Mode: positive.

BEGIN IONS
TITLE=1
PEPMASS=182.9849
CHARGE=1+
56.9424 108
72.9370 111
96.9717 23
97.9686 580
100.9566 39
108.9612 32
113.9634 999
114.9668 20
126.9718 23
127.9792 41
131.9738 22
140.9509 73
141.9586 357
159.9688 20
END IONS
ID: Reads as inorganic or metal-containing ion. Estimated probability 0.80. Elutes at 14.4 min.

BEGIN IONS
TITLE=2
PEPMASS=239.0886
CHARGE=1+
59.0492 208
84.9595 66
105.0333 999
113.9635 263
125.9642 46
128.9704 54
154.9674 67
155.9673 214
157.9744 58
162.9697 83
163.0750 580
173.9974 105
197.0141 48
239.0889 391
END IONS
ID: [M+Na]+ of C10H16O5; best candidate, uncertain: Lactone G (AA-DEG), O=C1CCCCC(=O)OCCOCCO1. Another ion of the same compound would help confirm this. Estimated probability 0.63. Elutes at 14.5 min.
Assigned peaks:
- 239.0889: precursor
- 163.0750: C10H11O2+ (H5NaO3 lost)
- 105.0333: C7H5O+ (C3H11NaO4 lost)
- 59.0492: C3H7O+ (C7H9NaO4 lost)

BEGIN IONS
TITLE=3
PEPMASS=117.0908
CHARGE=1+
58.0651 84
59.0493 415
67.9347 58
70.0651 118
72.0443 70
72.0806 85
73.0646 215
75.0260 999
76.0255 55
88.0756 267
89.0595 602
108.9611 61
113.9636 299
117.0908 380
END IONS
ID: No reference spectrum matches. No confident formula. Mass differences fit C2H4 to 89.0595. Low-mass fragments fit 89.0595 C4H9O2+, 88.0756 C4H10NO+, 72.0806 C4H10N+, 72.0443 C3H6NO+, 70.0651 C4H8N+, 59.0493 C3H7O+, 58.0651 C3H8N+. Often a marker: 89.0595 (polyethylene glycol unit); isomers are possible. Elutes at 14.5 min.

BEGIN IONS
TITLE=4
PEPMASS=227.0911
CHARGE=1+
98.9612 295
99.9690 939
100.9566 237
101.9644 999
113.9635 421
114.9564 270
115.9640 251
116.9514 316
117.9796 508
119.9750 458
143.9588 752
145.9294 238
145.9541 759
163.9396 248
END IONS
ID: C11H15O5+; most likely C11H14O5 as [M+H]+. No structure assigned. Much of the strong signal is not assigned to this ion. Elutes at 14.5 min.

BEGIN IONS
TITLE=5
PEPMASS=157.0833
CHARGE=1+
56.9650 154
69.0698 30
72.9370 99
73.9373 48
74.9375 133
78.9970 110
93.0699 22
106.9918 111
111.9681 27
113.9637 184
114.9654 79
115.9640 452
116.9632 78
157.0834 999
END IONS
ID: Composition C6H14NaO3+; not identified further. Another ion of the same compound would help confirm this. Much of the strong signal is not assigned to this ion. Elutes at 14.6 min.

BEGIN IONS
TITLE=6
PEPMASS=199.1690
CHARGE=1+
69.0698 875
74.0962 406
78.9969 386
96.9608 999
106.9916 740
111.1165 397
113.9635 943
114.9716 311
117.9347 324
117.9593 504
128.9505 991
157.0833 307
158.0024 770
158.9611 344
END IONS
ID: C12H23O2+; most likely C12H22O2 as [M+H]+. No structure assigned. Much of the strong signal is not assigned to this ion. Elutes at 14.5 min.

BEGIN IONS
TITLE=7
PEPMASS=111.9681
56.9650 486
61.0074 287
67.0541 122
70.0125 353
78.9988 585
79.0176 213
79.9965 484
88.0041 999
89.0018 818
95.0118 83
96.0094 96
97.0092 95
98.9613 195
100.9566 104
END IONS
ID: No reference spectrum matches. No confident formula. Elutes at 14.5 min.

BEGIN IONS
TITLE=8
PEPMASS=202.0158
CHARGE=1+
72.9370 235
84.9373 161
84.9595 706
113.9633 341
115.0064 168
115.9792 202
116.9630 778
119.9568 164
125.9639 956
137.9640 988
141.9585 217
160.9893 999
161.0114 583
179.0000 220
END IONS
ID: Reads as inorganic or metal-containing ion. Estimated probability 0.80. Elutes at 14.5 min.

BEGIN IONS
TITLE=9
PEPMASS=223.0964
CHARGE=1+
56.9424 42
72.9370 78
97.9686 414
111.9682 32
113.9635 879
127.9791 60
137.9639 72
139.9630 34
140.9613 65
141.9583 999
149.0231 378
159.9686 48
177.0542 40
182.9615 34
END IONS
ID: Composition C12H15O4+; not identified further. A better scan would help confirm this. Much of the strong signal is not assigned to this ion. Elutes at 14.5 min.

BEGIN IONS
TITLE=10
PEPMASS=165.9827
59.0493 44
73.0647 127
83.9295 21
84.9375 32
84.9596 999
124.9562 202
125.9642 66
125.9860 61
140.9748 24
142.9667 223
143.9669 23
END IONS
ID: Reads as inorganic or metal-containing ion. Estimated probability 0.80. Elutes at 14.6 min.

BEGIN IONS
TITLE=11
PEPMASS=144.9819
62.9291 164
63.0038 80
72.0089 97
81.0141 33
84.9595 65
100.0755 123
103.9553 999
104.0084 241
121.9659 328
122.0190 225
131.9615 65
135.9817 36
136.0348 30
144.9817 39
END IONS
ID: Reads as inorganic or metal-containing ion. A better scan would help confirm this. Estimated probability 0.74. Elutes at 14.5 min.

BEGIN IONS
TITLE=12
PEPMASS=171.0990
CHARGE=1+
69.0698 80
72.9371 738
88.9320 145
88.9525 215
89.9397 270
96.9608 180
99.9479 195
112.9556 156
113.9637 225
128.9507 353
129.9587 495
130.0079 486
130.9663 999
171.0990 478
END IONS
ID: Composition C7H16NaO3+; not identified further. Another ion of the same compound would help confirm this. Much of the strong signal is not assigned to this ion. Elutes at 14.6 min.

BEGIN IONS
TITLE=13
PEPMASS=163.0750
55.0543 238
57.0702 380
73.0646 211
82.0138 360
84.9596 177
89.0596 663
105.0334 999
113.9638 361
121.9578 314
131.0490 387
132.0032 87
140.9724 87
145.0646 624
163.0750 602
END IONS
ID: Composition C10H11O2+; not identified further. Elutes at 14.7 min.

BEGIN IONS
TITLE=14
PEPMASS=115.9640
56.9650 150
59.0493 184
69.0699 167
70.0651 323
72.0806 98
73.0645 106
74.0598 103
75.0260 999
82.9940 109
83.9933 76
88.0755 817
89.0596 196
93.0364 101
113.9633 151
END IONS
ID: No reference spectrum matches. No confident formula. Elutes at 14.7 min.

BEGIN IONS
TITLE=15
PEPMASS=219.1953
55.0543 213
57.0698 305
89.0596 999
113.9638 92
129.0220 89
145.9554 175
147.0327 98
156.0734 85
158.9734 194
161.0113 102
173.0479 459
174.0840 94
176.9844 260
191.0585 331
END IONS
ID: C12H27O3+; most likely C12H26O3 as [M+H]+. No structure assigned. Elutes at 14.8 min.

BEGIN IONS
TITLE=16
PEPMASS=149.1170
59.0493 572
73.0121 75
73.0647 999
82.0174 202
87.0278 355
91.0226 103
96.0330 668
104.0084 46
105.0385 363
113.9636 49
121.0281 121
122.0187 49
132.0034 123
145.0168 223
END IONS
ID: C7H17O3+; most likely C7H16O3 as [M+H]+. No structure assigned. Elutes at 14.5 min.

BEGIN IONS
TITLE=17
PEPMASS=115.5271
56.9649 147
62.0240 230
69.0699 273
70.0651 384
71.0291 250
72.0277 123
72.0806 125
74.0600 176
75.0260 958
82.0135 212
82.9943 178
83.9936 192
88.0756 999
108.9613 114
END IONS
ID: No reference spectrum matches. No confident formula. Elutes at 14.5 min.

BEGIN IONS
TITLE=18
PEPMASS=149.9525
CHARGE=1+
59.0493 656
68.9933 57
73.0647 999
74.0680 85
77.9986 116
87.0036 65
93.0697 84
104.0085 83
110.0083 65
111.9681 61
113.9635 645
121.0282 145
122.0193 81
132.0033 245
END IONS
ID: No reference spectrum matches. No confident formula. Elutes at 14.6 min.

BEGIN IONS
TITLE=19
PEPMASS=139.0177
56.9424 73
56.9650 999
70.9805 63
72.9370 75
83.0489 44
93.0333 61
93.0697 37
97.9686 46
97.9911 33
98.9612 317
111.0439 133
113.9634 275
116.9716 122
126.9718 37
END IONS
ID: Reads as inorganic or metal-containing ion. A better scan would help confirm this. Estimated probability 0.78. Elutes at 14.5 min.

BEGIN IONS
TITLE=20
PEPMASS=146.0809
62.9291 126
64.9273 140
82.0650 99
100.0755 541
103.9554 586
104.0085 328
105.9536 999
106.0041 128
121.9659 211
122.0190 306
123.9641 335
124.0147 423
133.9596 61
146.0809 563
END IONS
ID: C6H12NO3+; most likely C6H11NO3 as [M+H]+. No structure assigned. Much of the strong signal is not assigned to this ion. Elutes at 14.6 min.

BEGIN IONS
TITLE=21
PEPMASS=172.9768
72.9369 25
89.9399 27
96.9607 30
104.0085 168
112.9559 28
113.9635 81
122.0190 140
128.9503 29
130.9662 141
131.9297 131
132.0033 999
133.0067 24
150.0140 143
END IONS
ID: Reads as inorganic or metal-containing ion. Estimated probability 0.80. Elutes at 14.5 min.

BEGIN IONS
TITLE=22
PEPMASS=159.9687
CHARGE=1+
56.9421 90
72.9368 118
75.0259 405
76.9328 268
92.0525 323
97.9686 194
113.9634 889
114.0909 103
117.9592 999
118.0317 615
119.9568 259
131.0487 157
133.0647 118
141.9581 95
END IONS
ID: Reads as inorganic or metal-containing ion. Estimated probability 0.80. Elutes at 14.4 min.

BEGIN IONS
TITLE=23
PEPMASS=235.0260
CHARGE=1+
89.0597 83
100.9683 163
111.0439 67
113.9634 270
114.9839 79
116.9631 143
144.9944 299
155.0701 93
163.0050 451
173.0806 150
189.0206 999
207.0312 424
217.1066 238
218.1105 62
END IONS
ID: Reads as iron adduct ion (FeC7H15O5+). Estimated probability 0.90. Elutes at 14.7 min.

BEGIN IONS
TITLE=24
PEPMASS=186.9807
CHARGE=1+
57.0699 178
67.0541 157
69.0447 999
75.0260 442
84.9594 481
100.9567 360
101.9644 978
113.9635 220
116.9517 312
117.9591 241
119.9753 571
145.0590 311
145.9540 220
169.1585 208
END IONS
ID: Reads as inorganic or metal-containing ion. Estimated probability 0.80. Elutes at 14.5 min.

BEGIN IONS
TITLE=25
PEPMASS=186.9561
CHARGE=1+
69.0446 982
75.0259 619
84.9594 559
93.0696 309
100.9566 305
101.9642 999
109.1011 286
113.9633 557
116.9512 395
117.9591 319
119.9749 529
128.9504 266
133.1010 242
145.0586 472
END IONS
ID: Reads as inorganic or metal-containing ion. Estimated probability 0.80. Elutes at 14.6 min.

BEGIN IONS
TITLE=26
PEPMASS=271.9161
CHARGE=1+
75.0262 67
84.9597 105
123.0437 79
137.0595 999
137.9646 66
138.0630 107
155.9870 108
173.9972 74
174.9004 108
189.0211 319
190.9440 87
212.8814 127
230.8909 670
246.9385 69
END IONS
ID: Reads as inorganic or metal-containing ion. A better scan would help confirm this. Estimated probability 0.78. Elutes at 14.5 min.

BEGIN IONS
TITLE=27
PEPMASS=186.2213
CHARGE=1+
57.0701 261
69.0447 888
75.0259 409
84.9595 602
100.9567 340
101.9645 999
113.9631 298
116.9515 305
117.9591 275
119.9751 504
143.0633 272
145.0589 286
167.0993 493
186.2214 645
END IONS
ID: Best ion formula, uncertain: C12H28N+. Much of the strong signal is not assigned to this ion. Elutes at 14.6 min.

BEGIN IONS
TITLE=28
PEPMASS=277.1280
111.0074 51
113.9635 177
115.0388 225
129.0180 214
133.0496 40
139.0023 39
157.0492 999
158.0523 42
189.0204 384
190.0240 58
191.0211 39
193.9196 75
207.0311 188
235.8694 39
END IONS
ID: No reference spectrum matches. No confident formula. Low-mass fragments fit 115.0388 C5H7O3+. Elutes at 14.7 min.

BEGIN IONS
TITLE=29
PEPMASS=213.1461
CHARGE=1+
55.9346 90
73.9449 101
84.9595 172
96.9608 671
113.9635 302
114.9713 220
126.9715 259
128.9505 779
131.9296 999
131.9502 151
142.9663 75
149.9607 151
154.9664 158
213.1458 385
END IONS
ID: Best ion formula, uncertain: C10H22NaO3+. Another ion of the same compound would help confirm this. Much of the strong signal is not assigned to this ion. Elutes at 14.7 min.

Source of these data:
The study covers: Aspergillaceae sp., Meruliaceae sp.
Mass spectrometer: Q Exactive Plus
Study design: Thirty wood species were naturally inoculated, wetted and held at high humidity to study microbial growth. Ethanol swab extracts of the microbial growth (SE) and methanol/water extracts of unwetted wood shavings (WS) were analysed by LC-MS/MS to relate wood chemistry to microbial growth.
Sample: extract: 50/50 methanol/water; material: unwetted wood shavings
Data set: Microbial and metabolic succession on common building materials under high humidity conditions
